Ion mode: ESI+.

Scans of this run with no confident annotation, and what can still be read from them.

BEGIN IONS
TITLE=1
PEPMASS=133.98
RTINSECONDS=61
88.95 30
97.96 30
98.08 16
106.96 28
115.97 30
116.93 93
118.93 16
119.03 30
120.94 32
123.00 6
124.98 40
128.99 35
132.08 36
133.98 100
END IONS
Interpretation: Reads as inorganic or metal-containing ion. Confidence 0.80.

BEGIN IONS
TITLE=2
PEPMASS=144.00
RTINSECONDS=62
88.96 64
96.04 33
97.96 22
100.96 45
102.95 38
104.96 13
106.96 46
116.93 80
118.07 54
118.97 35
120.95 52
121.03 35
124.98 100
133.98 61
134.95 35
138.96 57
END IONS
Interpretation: Reads as inorganic or metal-containing ion. Confidence 0.65.

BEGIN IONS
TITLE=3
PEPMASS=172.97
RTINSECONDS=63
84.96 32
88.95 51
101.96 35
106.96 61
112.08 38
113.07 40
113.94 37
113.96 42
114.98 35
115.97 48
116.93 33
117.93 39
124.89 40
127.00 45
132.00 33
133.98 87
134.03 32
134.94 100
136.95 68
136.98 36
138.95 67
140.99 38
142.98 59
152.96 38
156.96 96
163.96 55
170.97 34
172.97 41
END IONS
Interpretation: Reads as inorganic or metal-containing ion. Confidence 0.65.

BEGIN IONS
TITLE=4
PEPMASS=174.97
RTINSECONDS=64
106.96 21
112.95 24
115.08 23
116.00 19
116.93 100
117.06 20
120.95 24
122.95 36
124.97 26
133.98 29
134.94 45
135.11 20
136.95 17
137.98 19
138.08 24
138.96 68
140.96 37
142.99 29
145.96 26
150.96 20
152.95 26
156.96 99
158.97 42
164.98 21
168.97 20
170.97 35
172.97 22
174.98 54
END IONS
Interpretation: Reads as inorganic or metal-containing ion. Confidence 0.65.

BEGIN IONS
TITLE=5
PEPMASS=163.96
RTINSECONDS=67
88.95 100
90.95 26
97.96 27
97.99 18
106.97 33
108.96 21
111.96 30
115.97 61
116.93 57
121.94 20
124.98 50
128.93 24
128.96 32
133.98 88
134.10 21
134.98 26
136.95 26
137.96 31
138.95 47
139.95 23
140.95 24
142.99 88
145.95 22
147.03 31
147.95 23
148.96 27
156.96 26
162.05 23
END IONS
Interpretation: Reads as inorganic or metal-containing ion. Confidence 0.65.

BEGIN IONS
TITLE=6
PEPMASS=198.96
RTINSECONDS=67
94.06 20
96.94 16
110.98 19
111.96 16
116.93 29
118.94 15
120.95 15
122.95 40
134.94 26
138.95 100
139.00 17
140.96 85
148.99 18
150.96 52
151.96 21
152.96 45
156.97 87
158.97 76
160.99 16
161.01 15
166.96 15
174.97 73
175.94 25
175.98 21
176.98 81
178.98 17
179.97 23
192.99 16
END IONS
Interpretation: Reads as inorganic or metal-containing ion. Confidence 0.80.

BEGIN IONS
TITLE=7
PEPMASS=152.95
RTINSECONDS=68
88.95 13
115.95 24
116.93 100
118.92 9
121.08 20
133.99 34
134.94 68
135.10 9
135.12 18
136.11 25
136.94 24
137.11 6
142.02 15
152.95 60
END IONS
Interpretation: Reads as inorganic or metal-containing ion. This scan alone may not settle the call. Confidence 0.76.

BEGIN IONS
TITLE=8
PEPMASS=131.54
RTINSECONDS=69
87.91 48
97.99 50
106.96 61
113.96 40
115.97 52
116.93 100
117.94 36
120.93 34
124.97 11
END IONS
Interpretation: Reads as inorganic or metal-containing ion. Confidence 0.65.

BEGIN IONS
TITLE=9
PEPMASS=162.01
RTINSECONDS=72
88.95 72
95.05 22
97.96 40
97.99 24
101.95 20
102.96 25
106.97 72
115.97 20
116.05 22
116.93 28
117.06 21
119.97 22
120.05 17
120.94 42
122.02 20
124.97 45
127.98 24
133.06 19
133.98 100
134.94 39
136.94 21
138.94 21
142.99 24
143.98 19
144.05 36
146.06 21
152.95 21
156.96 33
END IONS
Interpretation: Reads as inorganic or metal-containing ion. Confidence 0.65.

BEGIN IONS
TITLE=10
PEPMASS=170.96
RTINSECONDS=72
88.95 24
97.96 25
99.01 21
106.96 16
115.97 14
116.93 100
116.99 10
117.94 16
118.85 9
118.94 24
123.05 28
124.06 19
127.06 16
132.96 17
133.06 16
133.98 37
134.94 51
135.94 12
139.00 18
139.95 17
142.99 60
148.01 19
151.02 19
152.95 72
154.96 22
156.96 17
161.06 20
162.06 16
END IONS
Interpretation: Reads as inorganic or metal-containing ion. Confidence 0.65.

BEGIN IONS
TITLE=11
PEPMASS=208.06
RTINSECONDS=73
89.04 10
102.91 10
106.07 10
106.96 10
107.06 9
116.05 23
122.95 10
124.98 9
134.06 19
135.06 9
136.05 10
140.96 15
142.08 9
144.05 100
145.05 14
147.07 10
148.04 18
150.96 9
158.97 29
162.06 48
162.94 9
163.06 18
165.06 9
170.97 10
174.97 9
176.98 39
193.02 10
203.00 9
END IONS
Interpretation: Tentative composition C7H14NO4S+. The call may need more than this one scan.

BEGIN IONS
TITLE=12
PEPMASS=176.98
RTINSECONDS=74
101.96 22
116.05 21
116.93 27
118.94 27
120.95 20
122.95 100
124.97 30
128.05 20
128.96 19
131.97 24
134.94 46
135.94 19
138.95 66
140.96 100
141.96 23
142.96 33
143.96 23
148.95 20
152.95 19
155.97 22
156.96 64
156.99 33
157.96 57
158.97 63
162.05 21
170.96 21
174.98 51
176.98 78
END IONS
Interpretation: Reads as inorganic or metal-containing ion. Confidence 0.65.

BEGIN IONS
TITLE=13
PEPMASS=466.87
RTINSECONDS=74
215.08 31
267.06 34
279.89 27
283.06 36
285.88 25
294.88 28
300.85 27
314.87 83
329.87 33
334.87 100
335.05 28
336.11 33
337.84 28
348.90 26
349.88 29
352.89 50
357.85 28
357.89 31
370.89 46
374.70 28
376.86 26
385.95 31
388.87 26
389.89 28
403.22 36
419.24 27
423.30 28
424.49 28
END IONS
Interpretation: Reads as inorganic or metal-containing ion. Confidence 0.65.

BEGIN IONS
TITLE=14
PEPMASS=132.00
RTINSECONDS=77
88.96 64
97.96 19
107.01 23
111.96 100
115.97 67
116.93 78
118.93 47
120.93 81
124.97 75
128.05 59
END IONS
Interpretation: Reads as inorganic or metal-containing ion. Confidence 0.65.

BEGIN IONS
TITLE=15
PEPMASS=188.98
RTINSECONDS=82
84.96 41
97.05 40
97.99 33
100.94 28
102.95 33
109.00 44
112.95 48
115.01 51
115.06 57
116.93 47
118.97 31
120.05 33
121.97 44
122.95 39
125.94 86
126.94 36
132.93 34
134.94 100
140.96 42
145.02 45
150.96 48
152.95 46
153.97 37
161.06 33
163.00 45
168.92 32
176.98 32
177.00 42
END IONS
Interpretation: Reads as inorganic or metal-containing ion. Confidence 0.65.

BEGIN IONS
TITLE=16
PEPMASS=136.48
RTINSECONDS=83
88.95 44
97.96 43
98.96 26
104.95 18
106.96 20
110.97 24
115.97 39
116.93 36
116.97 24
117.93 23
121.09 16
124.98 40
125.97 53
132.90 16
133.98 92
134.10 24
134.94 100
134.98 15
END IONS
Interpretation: Reads as inorganic or metal-containing ion. Confidence 0.80.

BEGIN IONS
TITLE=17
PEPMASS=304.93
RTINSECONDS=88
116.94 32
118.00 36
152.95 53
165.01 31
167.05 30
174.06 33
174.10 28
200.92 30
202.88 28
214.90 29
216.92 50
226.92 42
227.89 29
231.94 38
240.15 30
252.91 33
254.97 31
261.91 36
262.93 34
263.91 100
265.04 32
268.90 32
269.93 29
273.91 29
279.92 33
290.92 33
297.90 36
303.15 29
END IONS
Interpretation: Reads as inorganic or metal-containing ion. Confidence 0.65.

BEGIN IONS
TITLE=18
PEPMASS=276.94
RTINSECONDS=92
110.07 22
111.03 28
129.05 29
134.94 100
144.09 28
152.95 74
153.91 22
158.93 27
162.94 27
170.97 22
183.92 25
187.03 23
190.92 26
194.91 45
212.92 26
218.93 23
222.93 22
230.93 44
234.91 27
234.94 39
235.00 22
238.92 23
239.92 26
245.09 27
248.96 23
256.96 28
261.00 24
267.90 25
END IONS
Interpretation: Reads as inorganic or metal-containing ion. Confidence 0.65.

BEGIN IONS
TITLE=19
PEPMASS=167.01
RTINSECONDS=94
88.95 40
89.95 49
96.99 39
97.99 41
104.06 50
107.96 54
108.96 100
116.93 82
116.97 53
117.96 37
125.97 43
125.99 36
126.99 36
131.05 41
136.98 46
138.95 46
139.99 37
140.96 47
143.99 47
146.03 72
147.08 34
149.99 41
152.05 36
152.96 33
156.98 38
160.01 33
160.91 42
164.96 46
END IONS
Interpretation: Reads as inorganic or metal-containing ion. Confidence 0.65.
